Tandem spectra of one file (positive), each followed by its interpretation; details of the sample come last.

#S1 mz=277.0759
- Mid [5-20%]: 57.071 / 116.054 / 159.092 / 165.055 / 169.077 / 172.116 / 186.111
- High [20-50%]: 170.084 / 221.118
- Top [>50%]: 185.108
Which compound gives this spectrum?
Ranked ion formulas (unconfirmed): C12H13N4O2S+ 0.60. Top candidate: [M+H]+ of C12H12N4O2S. If C12H13N4O2S+: assigned ions: 185.108 C12H13N2+, 169.077 C11H9N2+, 159.092 C10H11N2+, 57.071 C4H9+. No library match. Retention 1671 s.

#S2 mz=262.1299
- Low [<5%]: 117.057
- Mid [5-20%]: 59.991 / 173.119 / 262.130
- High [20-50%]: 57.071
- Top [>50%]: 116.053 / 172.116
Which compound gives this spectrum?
Likely formula C12H23NOS2 ([M+H]+, ion C12H24NOS2+). Retention 1671 s.
Annotated peaks: 57.071 C4H9+; 59.991 CH2NS+; 116.053 C5H10NS+; 172.116 C9H18NS+ loss of C3H6OS; 262.130 C12H24NOS2+ precursor
Candidates for C12H23NOS2 [M+H]+, with the chance of each: CCCCN(CCCC)C(=S)SCC(C)=O (in silico), p=15%; CCCCN(CCCC)C(=S)SCC1CO1 (in silico), p=3%; other, p=82%

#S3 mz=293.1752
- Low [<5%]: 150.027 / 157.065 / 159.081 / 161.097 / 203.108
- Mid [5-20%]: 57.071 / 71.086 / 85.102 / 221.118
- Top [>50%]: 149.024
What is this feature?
[M+H]+ of C17H24O4; a weak lead is 2-nonoxycarbonylbenzoic acid, CCCCCCCCCOC(=O)c1ccccc1C(=O)O or something close to it. Class: Benzene and substituted derivatives. Retention 1670 s.
Annotated peaks: 57.071 C4H9+; 71.086 C5H11+; 85.102 C6H13+; 149.024 C8H5O3+; 221.118 C13H17O3+ loss of C4H8O
Candidates for C17H24O4 [M+H]+, with the chance of each: monoisononyl phthalate, CC(C)CCCCCCOC(=O)c1ccccc1C(=O)O, p=11%; 2-nonoxycarbonylbenzoic acid, CCCCCCCCCOC(=O)c1ccccc1C(=O)O, p=9%; other, p=80%

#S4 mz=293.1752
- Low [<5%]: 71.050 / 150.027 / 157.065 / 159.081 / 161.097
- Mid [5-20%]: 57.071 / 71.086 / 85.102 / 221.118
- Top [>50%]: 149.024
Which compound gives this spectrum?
[M+H]+ of C17H24O4; a weak lead is 2-nonoxycarbonylbenzoic acid, CCCCCCCCCOC(=O)c1ccccc1C(=O)O or something close to it. Class: Benzene and substituted derivatives. Retention 1669 s.
Annotated peaks: 57.071 C4H9+; 71.086 C5H11+; 85.102 C6H13+; 149.024 C8H5O3+; 221.118 C13H17O3+ loss of C4H8O
Candidates for C17H24O4 [M+H]+, with the chance of each: monoisononyl phthalate, CC(C)CCCCCCOC(=O)c1ccccc1C(=O)O, p=11%; 2-nonoxycarbonylbenzoic acid, CCCCCCCCCOC(=O)c1ccccc1C(=O)O, p=9%; other, p=80%

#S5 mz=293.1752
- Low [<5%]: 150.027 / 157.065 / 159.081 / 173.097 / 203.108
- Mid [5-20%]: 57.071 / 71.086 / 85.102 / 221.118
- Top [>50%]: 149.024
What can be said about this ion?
[M+H]+ of C17H24O4; a weak lead is 2-nonoxycarbonylbenzoic acid, CCCCCCCCCOC(=O)c1ccccc1C(=O)O or something close to it. Class: Benzene and substituted derivatives. Retention 1671 s.
Annotated peaks: 57.071 C4H9+; 71.086 C5H11+; 85.102 C6H13+; 149.024 C8H5O3+; 221.118 C13H17O3+ loss of C4H8O
Candidates for C17H24O4 [M+H]+, with the chance of each: monoisononyl phthalate, CC(C)CCCCCCOC(=O)c1ccccc1C(=O)O, p=11%; 2-nonoxycarbonylbenzoic acid, CCCCCCCCCOC(=O)c1ccccc1C(=O)O, p=9%; other, p=80%

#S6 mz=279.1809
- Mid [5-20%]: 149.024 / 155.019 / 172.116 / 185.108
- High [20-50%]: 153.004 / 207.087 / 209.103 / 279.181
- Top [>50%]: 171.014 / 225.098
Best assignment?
Best ion formula, uncertain: C13H27O6+. This spectrum alone may not be enough to confirm it. Some main peaks are unassigned, so the spectrum may be mixed. Retention 1668 s.

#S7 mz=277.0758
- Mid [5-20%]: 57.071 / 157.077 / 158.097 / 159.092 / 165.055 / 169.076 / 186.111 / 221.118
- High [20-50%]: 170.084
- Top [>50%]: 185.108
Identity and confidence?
Ranked ion formulas (unconfirmed): C12H13N4O2S+ 0.77. Top candidate: [M+H]+ of C12H12N4O2S. If C12H13N4O2S+: main product ions: 185.108 C12H13N2+, 169.076 C11H9N2+, 159.092 C10H11N2+, 158.097 C11H12N+, 157.077 C10H9N2+, 57.071 C4H9+. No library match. Retention 1671 s.

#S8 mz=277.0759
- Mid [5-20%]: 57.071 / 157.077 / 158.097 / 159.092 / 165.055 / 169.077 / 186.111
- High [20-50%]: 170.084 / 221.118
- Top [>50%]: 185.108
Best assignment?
Ranked ion formulas (unconfirmed): C12H13N4O2S+ 0.53. Top candidate: [M+H]+ of C12H12N4O2S. If C12H13N4O2S+: peaks explained: 185.108 C12H13N2+, 169.077 C11H9N2+, 159.092 C10H11N2+, 158.097 C11H12N+, 157.077 C10H9N2+, 57.071 C4H9+. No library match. Retention 1669 s.

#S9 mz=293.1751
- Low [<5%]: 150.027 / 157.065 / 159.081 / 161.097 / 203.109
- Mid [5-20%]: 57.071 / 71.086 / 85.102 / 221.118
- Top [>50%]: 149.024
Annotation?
[M+H]+ of C17H24O4; a weak lead is 2-nonoxycarbonylbenzoic acid, CCCCCCCCCOC(=O)c1ccccc1C(=O)O or something close to it. Class: Benzene and substituted derivatives. Retention 1668 s.
Annotated peaks: 57.071 C4H9+; 71.086 C5H11+; 85.102 C6H13+; 149.024 C8H5O3+; 221.118 C13H17O3+ loss of C4H8O
Candidates for C17H24O4 [M+H]+, with the chance of each: monoisononyl phthalate, CC(C)CCCCCCOC(=O)c1ccccc1C(=O)O, p=11%; 2-nonoxycarbonylbenzoic acid, CCCCCCCCCOC(=O)c1ccccc1C(=O)O, p=9%; other, p=80%

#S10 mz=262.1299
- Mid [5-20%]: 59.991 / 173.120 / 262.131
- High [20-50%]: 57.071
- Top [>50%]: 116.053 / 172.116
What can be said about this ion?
Likely formula C12H23NOS2 ([M+H]+, ion C12H24NOS2+). Retention 1669 s.
Annotated peaks: 57.071 C4H9+; 59.991 CH2NS+; 116.053 C5H10NS+; 172.116 C9H18NS+ loss of C3H6OS; 262.131 C12H24NOS2+ precursor
Candidates for C12H23NOS2 [M+H]+, with the chance of each: CCCCN(CCCC)C(=S)SCC(C)=O (in silico), p=15%; CCCCN(CCCC)C(=S)SCC1CO1 (in silico), p=3%; other, p=82%

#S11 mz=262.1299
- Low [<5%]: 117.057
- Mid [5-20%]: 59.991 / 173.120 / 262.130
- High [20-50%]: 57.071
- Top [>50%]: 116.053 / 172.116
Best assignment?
Likely formula C12H23NOS2 ([M+H]+, ion C12H24NOS2+). Retention 1671 s.
Annotated peaks: 57.071 C4H9+; 59.991 CH2NS+; 116.053 C5H10NS+; 172.116 C9H18NS+ loss of C3H6OS; 262.130 C12H24NOS2+ precursor
Candidates for C12H23NOS2 [M+H]+, with the chance of each: CCCCN(CCCC)C(=S)SCC(C)=O (in silico), p=15%; CCCCN(CCCC)C(=S)SCC1CO1 (in silico), p=3%; other, p=82%

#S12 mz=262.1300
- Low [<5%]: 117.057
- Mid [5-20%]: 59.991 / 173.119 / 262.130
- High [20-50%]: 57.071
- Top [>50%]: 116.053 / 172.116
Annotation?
Likely formula C12H23NOS2 ([M+H]+, ion C12H24NOS2+). Retention 1669 s.
Annotated peaks: 57.071 C4H9+; 59.991 CH2NS+; 116.053 C5H10NS+; 172.116 C9H18NS+ loss of C3H6OS; 262.130 C12H24NOS2+ precursor
Candidates for C12H23NOS2 [M+H]+, with the chance of each: CCCCN(CCCC)C(=S)SCC(C)=O (in silico), p=15%; CCCCN(CCCC)C(=S)SCC1CO1 (in silico), p=3%; other, p=82%

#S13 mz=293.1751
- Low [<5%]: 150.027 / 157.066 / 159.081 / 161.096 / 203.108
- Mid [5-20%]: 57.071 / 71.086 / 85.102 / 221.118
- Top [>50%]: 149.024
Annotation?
[M+H]+ of C17H24O4; a weak lead is 2-nonoxycarbonylbenzoic acid, CCCCCCCCCOC(=O)c1ccccc1C(=O)O or something close to it. Class: Benzene and substituted derivatives. Retention 1669 s.
Annotated peaks: 57.071 C4H9+; 71.086 C5H11+; 85.102 C6H13+; 149.024 C8H5O3+; 221.118 C13H17O3+ loss of C4H8O
Candidates for C17H24O4 [M+H]+, with the chance of each: monoisononyl phthalate, CC(C)CCCCCCOC(=O)c1ccccc1C(=O)O, p=11%; 2-nonoxycarbonylbenzoic acid, CCCCCCCCCOC(=O)c1ccccc1C(=O)O, p=9%; other, p=80%

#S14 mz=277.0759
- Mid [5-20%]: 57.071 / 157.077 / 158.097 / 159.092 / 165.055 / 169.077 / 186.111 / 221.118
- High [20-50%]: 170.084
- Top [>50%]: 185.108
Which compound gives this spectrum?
Ranked ion formulas (unconfirmed): C12H13N4O2S+ 0.66. Top candidate: [M+H]+ of C12H12N4O2S. If C12H13N4O2S+: peaks explained: 185.108 C12H13N2+, 169.077 C11H9N2+, 159.092 C10H11N2+, 158.097 C11H12N+, 157.077 C10H9N2+, 57.071 C4H9+. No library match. Retention 1670 s.

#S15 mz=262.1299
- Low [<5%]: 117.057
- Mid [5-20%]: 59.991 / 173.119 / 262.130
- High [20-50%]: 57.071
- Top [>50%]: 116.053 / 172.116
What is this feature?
Likely formula C12H23NOS2 ([M+H]+, ion C12H24NOS2+). Retention 1670 s.
Annotated peaks: 57.071 C4H9+; 59.991 CH2NS+; 116.053 C5H10NS+; 172.116 C9H18NS+ loss of C3H6OS; 262.130 C12H24NOS2+ precursor
Candidates for C12H23NOS2 [M+H]+, with the chance of each: CCCCN(CCCC)C(=S)SCC(C)=O (in silico), p=15%; CCCCN(CCCC)C(=S)SCC1CO1 (in silico), p=3%; other, p=82%

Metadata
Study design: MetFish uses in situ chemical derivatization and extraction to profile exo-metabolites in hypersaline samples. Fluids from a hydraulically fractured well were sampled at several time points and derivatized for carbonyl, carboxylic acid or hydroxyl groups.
This injection: method: hydroxyl derivatization; run type: blank
Project: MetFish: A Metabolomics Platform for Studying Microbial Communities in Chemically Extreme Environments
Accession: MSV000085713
